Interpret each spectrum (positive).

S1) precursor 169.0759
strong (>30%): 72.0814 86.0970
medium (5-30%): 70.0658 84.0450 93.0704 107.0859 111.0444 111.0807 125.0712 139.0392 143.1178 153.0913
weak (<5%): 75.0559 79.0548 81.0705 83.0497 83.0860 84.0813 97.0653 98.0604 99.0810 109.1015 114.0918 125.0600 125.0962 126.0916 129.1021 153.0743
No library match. No confident formula. Small ions: 93.0704 C7H9+, 86.0970 C5H12N+. tR 8.1 min.

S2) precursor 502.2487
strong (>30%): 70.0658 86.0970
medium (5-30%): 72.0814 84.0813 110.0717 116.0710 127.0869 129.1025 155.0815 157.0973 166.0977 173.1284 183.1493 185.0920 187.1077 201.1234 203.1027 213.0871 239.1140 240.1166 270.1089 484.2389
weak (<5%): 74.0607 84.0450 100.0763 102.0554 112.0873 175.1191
Tentative composition C21H36N5O9+. tR 7.6 min.
Assigned peaks: 70.0658 = C4H8N+; 72.0814 = C4H10N+; 84.0450 = C4H6NO+; 84.0813 = C5H10N+; 86.0970 = C5H12N+; 100.0763 = C5H10NO+; 102.0554 = C4H8NO2+; 110.0717 = C5H8N3+; 112.0873 = C5H10N3+; 116.0710 = C5H10NO2+; 127.0869 = C6H11N2O+; 129.1025 = C6H13N2O+; 155.0815 = C7H11N2O2+; 157.0973 = C7H13N2O2+; 166.0977 = C8H12N3O+; 173.1284 = C8H17N2O2+; 175.1191 = C6H15N4O2+; 183.1493 = C10H19N2O+; 185.0920 = C8H13N2O3+; 187.1077 = C8H15N2O3+; 201.1234 = C9H17N2O3+; 203.1027 = C8H15N2O4+; 213.0871 = C9H13N2O4+; 239.1140 = C10H15N4O3+; 270.1089 = C11H16N3O5+

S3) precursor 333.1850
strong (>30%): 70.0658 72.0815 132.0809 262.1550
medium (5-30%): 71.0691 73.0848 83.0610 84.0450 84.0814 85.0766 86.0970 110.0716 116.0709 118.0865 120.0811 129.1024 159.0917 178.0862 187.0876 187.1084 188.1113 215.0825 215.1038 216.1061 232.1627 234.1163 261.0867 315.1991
Tentative composition C14H26N3O6+. The selected precursor is its M+1 isotope peak. tR 7.5 min.

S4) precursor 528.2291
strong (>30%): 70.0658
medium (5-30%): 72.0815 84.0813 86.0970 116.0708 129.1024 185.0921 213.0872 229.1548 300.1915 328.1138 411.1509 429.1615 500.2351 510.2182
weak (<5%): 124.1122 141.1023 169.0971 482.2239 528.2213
C22H34N5O10+; most likely C22H33N5O10 as [M+H]+. No structure assigned. tR 7.3 min.
Assigned peaks: 70.0658 = C4H8N+; 72.0815 = C4H10N+; 84.0813 = C5H10N+; 86.0970 = C5H12N+; 116.0708 = C5H10NO2+; 124.1122 = C8H14N+; 129.1024 = C6H13N2O+; 141.1023 = C7H13N2O+; 185.0921 = C8H13N2O3+; 213.0872 = C9H13N2O4+; 229.1548 = C11H21N2O3+; 300.1915 = C14H26N3O4+; 328.1138 = C13H18N3O7+; 411.1509 = C17H23N4O8+; 429.1615 = C17H25N4O9+ (loss of C5H9NO); 500.2351 = C21H34N5O9+ (loss of CO)

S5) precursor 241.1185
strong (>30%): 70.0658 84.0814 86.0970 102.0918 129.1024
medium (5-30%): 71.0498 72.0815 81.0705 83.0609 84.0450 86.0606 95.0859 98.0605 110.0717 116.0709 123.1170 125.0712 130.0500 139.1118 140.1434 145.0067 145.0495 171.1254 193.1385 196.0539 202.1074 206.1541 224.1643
Tentative composition C11H17N2O4+. tR 7.5 min.
Assigned peaks: 70.0658 = C4H8N+; 71.0498 = C4H7O+; 72.0815 = C4H10N+; 81.0705 = C6H9+; 83.0609 = C4H7N2+; 84.0450 = C4H6NO+; 84.0814 = C5H10N+; 86.0606 = C4H8NO+; 86.0970 = C5H12N+; 95.0859 = C7H11+; 98.0605 = C5H8NO+; 102.0918 = C5H12NO+; 116.0709 = C5H10NO2+; 123.1170 = C9H15+; 125.0712 = C6H9N2O+; 129.1024 = C6H13N2O+; 130.0500 = C5H8NO3+; 139.1118 = C9H15O+; 145.0495 = C6H9O4+ (loss of C5H8N2); 202.1074 = C9H16NO4+ (loss of C2HN)

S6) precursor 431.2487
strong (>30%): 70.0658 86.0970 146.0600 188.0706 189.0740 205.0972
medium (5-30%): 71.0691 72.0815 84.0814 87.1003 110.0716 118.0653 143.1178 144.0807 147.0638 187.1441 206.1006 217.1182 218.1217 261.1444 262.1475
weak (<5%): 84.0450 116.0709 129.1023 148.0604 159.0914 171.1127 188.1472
C19H35N4O7+; most likely C19H34N4O7 as [M+H]+. No structure assigned. This scan alone may not settle the call. tR 7.5 min.
Assigned peaks: 70.0658 = C4H8N+; 72.0815 = C4H10N+; 84.0450 = C4H6NO+; 84.0814 = C5H10N+; 86.0970 = C5H12N+; 110.0716 = C5H8N3+; 116.0709 = C5H10NO2+; 118.0653 = C8H8N+; 129.1023 = C6H13N2O+; 143.1178 = C7H15N2O+; 144.0807 = C10H10N+; 146.0600 = C9H8NO+; 148.0604 = C5H10NO4+; 159.0914 = C10H11N2+; 171.1127 = C8H15N2O2+; 187.1441 = C9H19N2O2+; 188.0706 = C11H10NO2+; 205.0972 = C11H13N2O2+; 217.1182 = C9H17N2O4+; 261.1444 = C11H21N2O5+

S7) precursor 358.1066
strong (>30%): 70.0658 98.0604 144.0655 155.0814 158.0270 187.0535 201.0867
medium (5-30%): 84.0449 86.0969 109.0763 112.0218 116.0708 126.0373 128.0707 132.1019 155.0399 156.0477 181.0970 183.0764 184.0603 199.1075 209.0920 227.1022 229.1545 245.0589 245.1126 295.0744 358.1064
[M+H]+ of C14H19N3O6S; best candidate, uncertain: Deacetoxycephalosporin C, CC1=C(C(=O)O)N2C(=O)C(NC(=O)CCCC(N)C(=O)O)C2SC1. tR 7.6 min.
Assigned peaks: 70.0658 = C4H8N+; 84.0449 = C4H6NO+; 86.0969 = C5H12N+; 98.0604 = C5H8NO+; 109.0763 = C6H9N2+; 112.0218 = C5H6NS+; 116.0708 = C5H10NO2+; 126.0373 = C6H8NS+; 128.0707 = C6H10NO2+; 132.1019 = C6H14NO2+; 144.0655 = C6H10NO3+; 155.0814 = C7H11N2O2+; 156.0477 = C7H10NOS+; 158.0270 = C6H8NO2S+; 181.0970 = C9H13N2O2+; 183.0764 = C8H11N2O3+; 184.0603 = C8H10NO4+; 187.0535 = C7H11N2O2S+; 199.1075 = C9H15N2O3+; 201.0867 = C8H13N2O4+; 209.0920 = C10H13N2O3+; 227.1022 = C10H15N2O4+; 245.0589 = C9H13N2O4S+; 245.1126 = C10H17N2O5+; 295.0744 = C13H15N2O4S+ (loss of CH5NO2); 358.1064 = precursor
Ranked candidates for C14H19N3O6S [M+H]+: 0.56 Deacetoxycephalosporin C, CC1=C(C(=O)O)N2C(=O)C(NC(=O)CCCC(N)C(=O)O)C2SC1; 0.03 CC1=CN2C(=O)C(NC(=O)CCCC(N)C(=O)O)C2SC1C(=O)O; 0.41 other

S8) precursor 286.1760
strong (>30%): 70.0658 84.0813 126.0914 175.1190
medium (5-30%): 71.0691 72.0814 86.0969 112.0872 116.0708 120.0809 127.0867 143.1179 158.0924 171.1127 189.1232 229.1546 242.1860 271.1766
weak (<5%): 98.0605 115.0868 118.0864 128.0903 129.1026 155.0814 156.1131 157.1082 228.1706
C13H24N3O4+; most likely C13H23N3O4 as [M+H]+. No structure assigned. tR 7.4 min.
Assigned peaks: 70.0658 = C4H8N+; 72.0814 = C4H10N+; 84.0813 = C5H10N+; 86.0969 = C5H12N+; 112.0872 = C5H10N3+; 115.0868 = C5H11N2O+; 116.0708 = C5H10NO2+; 120.0809 = C8H10N+; 126.0914 = C7H12NO+; 127.0867 = C6H11N2O+; 143.1179 = C7H15N2O+; 156.1131 = C7H14N3O+; 158.0924 = C6H12N3O2+; 171.1127 = C8H15N2O2+; 189.1232 = C8H17N2O3+ (loss of C5H7NO); 229.1546 = C11H21N2O3+ (loss of C2H3NO); 242.1860 = C12H24N3O2+ (loss of CO2)
Ranked candidates for C13H23N3O4 [M+H]+: 0.14 Pro-Gly-Ile, CCC(C)C(NC(=O)CNC(=O)C1CCCN1)C(=O)O; 0.86 other

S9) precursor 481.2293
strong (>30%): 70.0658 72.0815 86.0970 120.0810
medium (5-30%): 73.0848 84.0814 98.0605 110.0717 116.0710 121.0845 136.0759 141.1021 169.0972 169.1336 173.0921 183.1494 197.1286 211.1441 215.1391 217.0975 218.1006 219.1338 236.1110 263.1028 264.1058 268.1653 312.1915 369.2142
C22H33N4O8+; most likely C22H32N4O8 as [M+H]+. No structure assigned. This scan alone may not settle the call. tR 7.8 min.
Assigned peaks: 70.0658 = C4H8N+; 72.0815 = C4H10N+; 84.0814 = C5H10N+; 86.0970 = C5H12N+; 98.0605 = C5H8NO+; 110.0717 = C5H8N3+; 116.0710 = C5H10NO2+; 120.0810 = C8H10N+; 136.0759 = C8H10NO+; 141.1021 = C7H13N2O+; 169.0972 = C8H13N2O2+; 169.1336 = C9H17N2O+; 173.0921 = C7H13N2O3+; 183.1494 = C10H19N2O+; 197.1286 = C10H17N2O2+; 211.1441 = C11H19N2O2+; 215.1391 = C10H19N2O3+; 217.0975 = C12H13N2O2+; 219.1338 = C9H19N2O4+; 263.1028 = C13H15N2O4+; 268.1653 = C13H22N3O3+; 312.1915 = C15H26N3O4+; 369.2142 = C17H29N4O5+
Ranked candidates for C22H32N4O8 [M+H]+: 0.09 CC(C)CC(N)C(=O)NCC(=O)NC(CCC(=O)O)C(=O)NC(Cc1ccc(O)cc1)C(=O)O (in silico); 0.03 CCC(C)C(N)C(=O)NCC(=O)NC(CCC(=O)O)C(=O)NC(Cc1ccc(O)cc1)C(=O)O (in silico); 0.88 other

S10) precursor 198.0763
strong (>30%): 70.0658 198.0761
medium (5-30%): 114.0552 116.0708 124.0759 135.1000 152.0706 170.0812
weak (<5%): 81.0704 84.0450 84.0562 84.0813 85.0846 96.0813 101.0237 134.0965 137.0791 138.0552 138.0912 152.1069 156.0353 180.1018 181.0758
Likely Succinyl-L-proline, O=C(O)CCC(=O)N1CCCC1C(=O)O (C9H13NO5, [M+H-H2O]+). Likely class: Carboxylic acids and derivatives. tR 7.9 min.
Assigned peaks: 70.0658 = C4H8N+ pyrrolinium (proline/pyrrolidine immonium); 81.0704 = C6H9+; 84.0813 = C5H10N+; 101.0237 = C4H5O3+ (loss of C5H7NO); 114.0552 = C5H8NO2+ (loss of C4H4O2); 116.0708 = C5H10NO2+ (loss of C4H2O2); 124.0759 = C7H10NO+ (loss of C2H2O3); 152.0706 = C8H10NO2+ (loss of CH2O2); 170.0812 = C8H12NO3+ (loss of CO); 198.0761 = precursor
Ranked candidates for C9H13NO5 [M+H-H2O]+: 0.84 Succinyl-L-proline, O=C(O)CCC(=O)N1CCCC1C(=O)O; 0.16 other

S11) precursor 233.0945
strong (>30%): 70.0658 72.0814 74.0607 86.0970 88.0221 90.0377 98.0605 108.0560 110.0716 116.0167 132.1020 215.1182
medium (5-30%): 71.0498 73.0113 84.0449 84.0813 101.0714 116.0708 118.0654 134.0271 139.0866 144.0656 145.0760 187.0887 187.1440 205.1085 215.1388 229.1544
C9H17N2O3S+; most likely C9H16N2O3S as [M+H]+. No structure assigned. Likely class: Carboxylic acids and derivatives. tR 7.4 min.
Assigned peaks: 70.0658 = C4H8N+; 71.0498 = C4H7O+; 72.0814 = C4H10N+; 73.0113 = C3H5S+; 74.0607 = C3H8NO+; 84.0449 = C4H6NO+; 84.0813 = C5H10N+; 86.0970 = C5H12N+; 88.0221 = C3H6NS+; 90.0377 = C3H8NS+; 98.0605 = C5H8NO+; 101.0714 = C4H9N2O+; 116.0167 = C4H6NOS+; 116.0708 = C5H10NO2+; 118.0654 = C8H8N+; 132.1020 = C6H14NO2+; 134.0271 = C4H8NO2S+ (loss of C5H9NO); 139.0866 = C7H11N2O+ (loss of C2H6O2S); 144.0656 = C6H10NO3+ (loss of C3H7NS); 145.0760 = C9H9N2+ (loss of H8O3S)

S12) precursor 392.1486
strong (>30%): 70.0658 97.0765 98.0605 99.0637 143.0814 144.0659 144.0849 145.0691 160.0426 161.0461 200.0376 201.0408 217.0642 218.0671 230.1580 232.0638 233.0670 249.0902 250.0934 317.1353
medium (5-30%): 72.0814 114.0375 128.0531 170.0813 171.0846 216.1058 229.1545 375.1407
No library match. No confident formula. Small ions: 170.0813 C8H12NO3+, 144.0659 C6H10NO3+, 143.0814 C6H11N2O2+, 98.0605 C5H8NO+, 97.0765 C5H9N2+. tR 8.0 min.

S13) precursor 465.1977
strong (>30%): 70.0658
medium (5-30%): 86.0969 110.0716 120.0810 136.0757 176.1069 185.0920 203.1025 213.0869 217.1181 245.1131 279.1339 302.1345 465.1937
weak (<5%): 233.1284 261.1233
Tentative composition C21H29N4O8+. The call may need more than this one scan. tR 7.5 min.
Assigned peaks: 70.0658 = C4H8N+; 86.0969 = C5H12N+; 110.0716 = C5H8N3+; 120.0810 = C8H10N+; 136.0757 = C8H10NO+; 176.1069 = C11H14NO+; 185.0920 = C8H13N2O3+; 203.1025 = C8H15N2O4+; 213.0869 = C9H13N2O4+; 217.1181 = C9H17N2O4+; 233.1284 = C13H17N2O2+; 245.1131 = C10H17N2O5+; 279.1339 = C14H19N2O4+; 302.1345 = C12H20N3O6+; 465.1937 = precursor

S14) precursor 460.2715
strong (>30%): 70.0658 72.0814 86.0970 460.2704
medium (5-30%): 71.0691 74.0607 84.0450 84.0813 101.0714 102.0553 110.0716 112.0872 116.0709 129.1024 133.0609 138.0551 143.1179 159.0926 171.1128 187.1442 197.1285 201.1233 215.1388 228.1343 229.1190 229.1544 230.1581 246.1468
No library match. No confident formula. Small ions: 171.1128 C8H15N2O2+, 143.1179 C7H15N2O+, 138.0551 C7H8NO2+, 129.1024 C6H13N2O+, 116.0709 C5H10NO2+, 112.0872 C5H10N3+, 110.0716 C5H8N3+, 102.0553 C4H8NO2+, 101.0714 C4H9N2O+, 86.0970 C5H12N+, 84.0813 C5H10N+. tR 7.6 min.

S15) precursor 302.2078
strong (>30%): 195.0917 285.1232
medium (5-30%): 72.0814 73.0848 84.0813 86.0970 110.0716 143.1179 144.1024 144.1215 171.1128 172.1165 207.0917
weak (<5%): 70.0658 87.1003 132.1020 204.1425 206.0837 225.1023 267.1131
C14H28N3O4+; most likely C14H27N3O4 as [M+H]+. No structure assigned. Much of the strong signal is not assigned to this ion. tR 7.8 min.

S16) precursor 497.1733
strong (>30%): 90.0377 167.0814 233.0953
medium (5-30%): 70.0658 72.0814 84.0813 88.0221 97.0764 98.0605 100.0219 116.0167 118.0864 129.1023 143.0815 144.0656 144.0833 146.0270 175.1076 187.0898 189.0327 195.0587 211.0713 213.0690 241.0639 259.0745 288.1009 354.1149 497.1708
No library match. Ranked ion formulas (unconfirmed): C18H33N4O8S2+ (score 0.12, explains 96%). Small ions: 167.0814 C8H11N2O2+, 144.0656 C6H10NO3+, 143.0815 C6H11N2O2+, 129.1023 C6H13N2O+, 118.0864 C5H12NO2+, 98.0605 C5H8NO+, 97.0764 C5H9N2+, 84.0813 C5H10N+. tR 7.4 min.

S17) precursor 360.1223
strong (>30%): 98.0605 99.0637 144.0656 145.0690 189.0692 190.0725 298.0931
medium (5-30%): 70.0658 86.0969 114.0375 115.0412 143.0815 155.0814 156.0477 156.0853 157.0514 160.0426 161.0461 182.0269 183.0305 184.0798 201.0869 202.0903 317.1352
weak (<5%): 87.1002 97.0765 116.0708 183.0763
[M+H]+ of C14H21N3O6S; a weak lead is Isopenicillin N, CC1(C)SC2C(NC(=O)CCCC(N)C(=O)O)C(=O)N2C1C(=O)O or something close to it. tR 7.7 min.
Assigned peaks: 70.0658 = C4H8N+; 86.0969 = C5H12N+; 97.0765 = C5H9N2+; 98.0605 = C5H8NO+; 114.0375 = C5H8NS+; 116.0708 = C5H10NO2+; 143.0815 = C6H11N2O2+; 144.0656 = C6H10NO3+; 145.0690 = C7H13OS+; 155.0814 = C7H11N2O2+; 156.0477 = C7H10NOS+; 156.0853 = C8H14NS+; 160.0426 = C6H10NO2S+; 182.0269 = C8H8NO2S+; 184.0798 = C9H14NOS+; 189.0692 = C7H13N2O2S+; 201.0869 = C8H13N2O4+; 202.0903 = C9H16NO2S+
Ranked candidates for C14H21N3O6S [M+H]+: 0.53 Isopenicillin N, CC1(C)SC2C(NC(=O)CCCC(N)C(=O)O)C(=O)N2C1C(=O)O; 0.03 CC1(C(=O)O)CSC2C(NC(=O)CCCC(N)C(=O)O)C(=O)N2C1; 0.44 other

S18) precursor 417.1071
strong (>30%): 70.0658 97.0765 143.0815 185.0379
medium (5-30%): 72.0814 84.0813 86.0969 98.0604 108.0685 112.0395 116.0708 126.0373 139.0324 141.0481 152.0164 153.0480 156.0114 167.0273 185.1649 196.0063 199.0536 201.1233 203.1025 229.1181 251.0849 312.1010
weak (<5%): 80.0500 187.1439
[M+H]+ of C15H20N4O8S; a weak lead is O-Carbamoyl-deacetylcephalosporin C, NC(=O)OCC1=C(C(=O)O)N2C(=O)C(NC(=O)CCCC(N)C(=O)O)C2SC1 or something close to it. tR 7.4 min.
Assigned peaks: 70.0658 = C4H8N+; 72.0814 = C4H10N+; 80.0500 = C5H6N+; 84.0813 = C5H10N+; 86.0969 = C5H12N+; 97.0765 = C5H9N2+; 98.0604 = C5H8NO+; 108.0685 = C6H8N2+•; 112.0395 = C5H6NO2+; 116.0708 = C5H10NO2+; 126.0373 = C6H8NS+; 139.0324 = C6H7N2S+; 141.0481 = C6H9N2S+; 143.0815 = C6H11N2O2+; 152.0164 = C7H6NOS+; 153.0480 = C7H9N2S+; 156.0114 = C6H6NO2S+; 167.0273 = C7H7N2OS+; 196.0063 = C8H6NO3S+; 199.0536 = C8H11N2O2S+; 201.1233 = C9H17N2O3+; 203.1025 = C8H15N2O4+; 229.1181 = C10H17N2O4+; 251.0849 = C12H15N2O2S+; 312.1010 = C13H18N3O4S+
Ranked candidates for C15H20N4O8S [M+H]+: 0.42 O-Carbamoyl-deacetylcephalosporin C, NC(=O)OCC1=C(C(=O)O)N2C(=O)C(NC(=O)CCCC(N)C(=O)O)C2SC1; 0.58 other

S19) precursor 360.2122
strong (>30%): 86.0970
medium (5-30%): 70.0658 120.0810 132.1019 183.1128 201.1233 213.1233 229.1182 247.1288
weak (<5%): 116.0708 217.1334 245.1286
[M+H]+ of C16H29N3O6; a weak lead is Leu-Asp-Ile, CCC(C)C(NC(=O)C(CC(=O)O)NC(=O)C(N)CC(C)C)C(=O)O or something close to it. tR 8.1 min.
Assigned peaks: 70.0658 = C4H8N+; 86.0970 = C5H12N+; 120.0810 = C8H10N+; 132.1019 = C6H14NO2+; 183.1128 = C9H15N2O2+; 201.1233 = C9H17N2O3+; 213.1233 = C10H17N2O3+; 217.1334 = C13H17N2O+; 229.1182 = C10H17N2O4+; 247.1288 = C10H19N2O5+
Ranked candidates for C16H29N3O6 [M+H]+: 0.13 Ile-Asp-Ile, CCC(C)C(N)C(=O)NC(CC(=O)O)C(=O)NC(C(=O)O)C(C)CC; 0.08 Leu-Asp-Ile, CCC(C)C(NC(=O)C(CC(=O)O)NC(=O)C(N)CC(C)C)C(=O)O; 0.06 Ile-Asp-Leu, CCC(C)C(N)C(=O)NC(CC(=O)O)C(=O)NC(CC(C)C)C(=O)O; 0.06 Leu-Asp-Leu, CC(C)CC(N)C(=O)NC(CC(=O)O)C(=O)NC(CC(C)C)C(=O)O; 0.67 other

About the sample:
Species: Streptomyces clavuligerus
Sample: genotype: wild type; strain: ATCC 27064
Study: Streptomyces clavuligerus Lab
